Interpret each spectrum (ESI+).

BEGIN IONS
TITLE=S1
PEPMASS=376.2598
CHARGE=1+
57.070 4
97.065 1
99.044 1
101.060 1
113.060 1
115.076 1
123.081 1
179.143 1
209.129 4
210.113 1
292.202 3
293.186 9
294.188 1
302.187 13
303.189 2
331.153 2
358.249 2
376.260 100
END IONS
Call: Likely CC(C)(C)C(=O)Nc1cc(NC(=O)C(C)(C)C)cc(NC(=O)C(C)(C)C)c1 (C21H33N3O3, [M+H]+). Estimated probability 0.74. Observed at 292 s.
Fragment ions: m/z 57.070 C4H9+; m/z 97.065 C6H9O+; m/z 99.044 C5H7O2+; m/z 101.060 C5H9O2+; m/z 113.060 C6H9O2+; m/z 115.076 C6H11O2+; m/z 179.143 C12H19O+; m/z 209.129 C11H17N2O2+; m/z 210.113 C11H16NO3+; m/z 292.202 C16H26N3O2+ (C5H8O lost); m/z 293.186 C16H25N2O3+ (C5H9N lost); m/z 302.187 C17H24N3O2+ (C4H10O lost); m/z 358.249 C21H32N3O2+ (H2O lost); m/z 376.260 C21H34N3O3+ precursor
Ranked candidates for C21H33N3O3 [M+H]+: CC(C)(C)C(=O)Nc1cc(NC(=O)C(C)(C)C)cc(NC(=O)C(C)(C)C)c1: 0.74; other: 0.26

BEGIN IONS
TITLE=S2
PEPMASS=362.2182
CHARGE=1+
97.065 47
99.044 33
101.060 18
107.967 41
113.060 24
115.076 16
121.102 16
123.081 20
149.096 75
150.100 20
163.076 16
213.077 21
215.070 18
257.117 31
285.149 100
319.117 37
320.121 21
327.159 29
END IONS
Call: Tentative composition C17H32NO7+. A better scan would help confirm this. Some main peaks are unassigned, so the spectrum may be mixed. Observed at 286 s.

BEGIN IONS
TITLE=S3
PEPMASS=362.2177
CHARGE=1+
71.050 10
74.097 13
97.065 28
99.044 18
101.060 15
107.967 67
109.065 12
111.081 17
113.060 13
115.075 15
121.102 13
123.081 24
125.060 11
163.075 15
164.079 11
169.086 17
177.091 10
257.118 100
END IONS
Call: Tentative composition C17H32NO7+. Estimated probability 0.55. Observed at 280 s.
Fragment ions: m/z 71.050 C4H7O+; m/z 97.065 C6H9O+; m/z 99.044 C5H7O2+; m/z 101.060 C5H9O2+; m/z 109.065 C7H9O+; m/z 111.081 C7H11O+; m/z 113.060 C6H9O2+; m/z 115.075 C6H11O2+; m/z 121.102 C9H13+; m/z 125.060 C7H9O2+; m/z 163.075 C10H11O2+; m/z 169.086 C9H13O3+; m/z 177.091 C11H13O2+

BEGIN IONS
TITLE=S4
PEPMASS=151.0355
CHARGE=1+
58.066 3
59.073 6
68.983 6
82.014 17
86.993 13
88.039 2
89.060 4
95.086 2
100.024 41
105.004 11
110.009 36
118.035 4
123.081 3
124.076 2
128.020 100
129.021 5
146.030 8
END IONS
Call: Likely magnesium adduct ion: MgC5H7N2O2+. Estimated probability 0.79. Observed at 289 s.

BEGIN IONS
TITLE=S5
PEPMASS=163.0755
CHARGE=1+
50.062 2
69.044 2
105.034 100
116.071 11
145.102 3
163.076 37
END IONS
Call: Likely formula C10H10O2 ([M+H]+, ion C10H11O2+). Estimated probability 0.82. Observed at 286 s.
Fragment ions: m/z 105.034 C7H5O+ (C3H6O lost); m/z 163.076 C10H11O2+ precursor
Ranked candidates for C10H10O2 [M+H]+: Allyl benzoate, C=CCOC(=O)c1ccccc1: 0.13; 1-hexa-1,3,5-triynoxybutan-2-ol, C#CC#CC#COCC(O)CC: 0.13; Benzoylacetone, CC(=O)CC(=O)c1ccccc1: 0.08; other: 0.66

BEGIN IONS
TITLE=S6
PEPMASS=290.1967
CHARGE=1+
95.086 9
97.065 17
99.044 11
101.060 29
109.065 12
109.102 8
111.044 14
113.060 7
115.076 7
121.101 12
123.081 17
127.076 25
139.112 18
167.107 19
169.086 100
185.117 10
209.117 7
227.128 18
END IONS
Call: Likely formula C14H24O5 ([M+NH4]+, ion C14H28NO5+). Estimated probability 0.91. Observed at 287 s.
Fragment ions: m/z 95.086 C7H11+; m/z 97.065 C6H9O+; m/z 99.044 C5H7O2+; m/z 101.060 C5H9O2+; m/z 109.065 C7H9O+; m/z 109.102 C8H13+; m/z 111.044 C6H7O2+; m/z 113.060 C6H9O2+; m/z 115.076 C6H11O2+; m/z 121.101 C9H13+; m/z 127.076 C7H11O2+; m/z 139.112 C9H15O+; m/z 185.117 C10H17O3+; m/z 209.117 C12H17O3+ (C2H11NO2 lost); m/z 227.128 C12H19O4+ (C2H9NO lost)

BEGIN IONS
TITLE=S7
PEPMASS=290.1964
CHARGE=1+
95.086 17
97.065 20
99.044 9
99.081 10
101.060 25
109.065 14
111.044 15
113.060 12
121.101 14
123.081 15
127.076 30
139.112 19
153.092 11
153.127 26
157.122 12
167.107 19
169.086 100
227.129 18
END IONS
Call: Likely formula C14H24O5 ([M+NH4]+, ion C14H28NO5+). Estimated probability 0.88. Observed at 281 s.
Fragment ions: m/z 95.086 C7H11+; m/z 97.065 C6H9O+; m/z 99.044 C5H7O2+; m/z 99.081 C6H11O+; m/z 101.060 C5H9O2+; m/z 109.065 C7H9O+; m/z 111.044 C6H7O2+; m/z 113.060 C6H9O2+; m/z 121.101 C9H13+; m/z 127.076 C7H11O2+; m/z 139.112 C9H15O+; m/z 153.092 C9H13O2+; m/z 153.127 C10H17O+; m/z 157.122 C9H17O2+; m/z 227.129 C12H19O4+ (C2H9NO lost)

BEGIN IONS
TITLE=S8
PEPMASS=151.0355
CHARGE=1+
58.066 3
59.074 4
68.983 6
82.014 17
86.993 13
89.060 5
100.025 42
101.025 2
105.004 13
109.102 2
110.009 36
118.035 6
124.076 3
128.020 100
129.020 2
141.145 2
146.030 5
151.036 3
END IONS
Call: Likely magnesium adduct ion: MgC5H7N2O2+. Estimated probability 0.79. Observed at 271 s.

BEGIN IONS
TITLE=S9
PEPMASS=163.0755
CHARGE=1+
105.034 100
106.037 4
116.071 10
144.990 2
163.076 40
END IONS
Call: Likely formula C10H10O2 ([M+H]+, ion C10H11O2+). Estimated probability 0.85. Observed at 278 s.
Fragment ions: m/z 105.034 C7H5O+ (C3H6O lost); m/z 163.076 C10H11O2+ precursor
Ranked candidates for C10H10O2 [M+H]+: Allyl benzoate, C=CCOC(=O)c1ccccc1: 0.13; Benzoylacetone, CC(=O)CC(=O)c1ccccc1: 0.10; 1-(7-methoxycyclohepta-1,3,4,6-tetraen-1-yl)ethanone, COC1=CC=C=CC=C1C(C)=O: 0.08; other: 0.69

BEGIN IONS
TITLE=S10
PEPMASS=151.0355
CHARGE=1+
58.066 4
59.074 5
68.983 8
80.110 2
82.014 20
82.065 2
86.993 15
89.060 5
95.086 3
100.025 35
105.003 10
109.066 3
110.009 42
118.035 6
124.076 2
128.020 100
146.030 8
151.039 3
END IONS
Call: Likely magnesium adduct ion: MgC5H7N2O2+. Estimated probability 0.79. Observed at 283 s.

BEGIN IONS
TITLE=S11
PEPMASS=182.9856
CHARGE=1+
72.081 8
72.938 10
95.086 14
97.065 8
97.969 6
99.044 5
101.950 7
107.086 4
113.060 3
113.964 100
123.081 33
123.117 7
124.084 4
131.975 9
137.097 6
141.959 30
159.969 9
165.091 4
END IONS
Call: Likely iron adduct ion: FeC5H7N2O2+. Estimated probability 0.75. Observed at 279 s.

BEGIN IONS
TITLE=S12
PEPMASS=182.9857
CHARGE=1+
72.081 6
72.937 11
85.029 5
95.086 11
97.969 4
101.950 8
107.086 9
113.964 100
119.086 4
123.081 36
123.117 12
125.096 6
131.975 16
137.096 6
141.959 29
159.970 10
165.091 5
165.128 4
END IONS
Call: Likely iron adduct ion: FeC5H7N2O2+. Estimated probability 0.75. Observed at 273 s.

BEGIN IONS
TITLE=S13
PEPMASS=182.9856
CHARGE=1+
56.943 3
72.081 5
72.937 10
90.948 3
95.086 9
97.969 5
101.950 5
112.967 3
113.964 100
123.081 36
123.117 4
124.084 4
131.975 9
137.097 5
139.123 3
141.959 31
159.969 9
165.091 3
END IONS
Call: Likely iron adduct ion: FeC5H7N2O2+. Estimated probability 0.75. Observed at 292 s.

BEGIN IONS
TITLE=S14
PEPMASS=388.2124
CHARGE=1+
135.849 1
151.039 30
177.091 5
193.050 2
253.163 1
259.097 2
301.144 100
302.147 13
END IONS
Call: Tentative composition C22H30NO5+. Estimated probability 0.80. Observed at 283 s.
Fragment ions: m/z 151.039 C8H7O3+; m/z 177.091 C11H13O2+; m/z 301.144 C18H21O4+ (C4H9NO lost)

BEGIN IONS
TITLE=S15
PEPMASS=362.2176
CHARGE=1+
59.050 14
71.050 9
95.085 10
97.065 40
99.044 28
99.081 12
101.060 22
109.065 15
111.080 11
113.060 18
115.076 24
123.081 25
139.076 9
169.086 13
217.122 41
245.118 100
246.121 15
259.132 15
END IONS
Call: Tentative composition C17H32NO7+. Estimated probability 0.56. Observed at 276 s.
Fragment ions: m/z 59.050 C3H7O+; m/z 71.050 C4H7O+; m/z 95.085 C7H11+; m/z 97.065 C6H9O+; m/z 99.044 C5H7O2+; m/z 99.081 C6H11O+; m/z 101.060 C5H9O2+; m/z 109.065 C7H9O+; m/z 111.080 C7H11O+; m/z 113.060 C6H9O2+; m/z 115.076 C6H11O2+; m/z 139.076 C8H11O2+; m/z 169.086 C9H13O3+; m/z 217.122 C14H17O2+; m/z 245.118 C15H17O3+

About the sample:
Species: Homo sapiens
Acquired on: Q Exactive
Method: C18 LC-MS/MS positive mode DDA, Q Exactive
Material: tooth crown (enamel and dentin)
Treatment: peroxymonosulfate bleaching
Project: phase 3 300 human teeth samples
MassIVE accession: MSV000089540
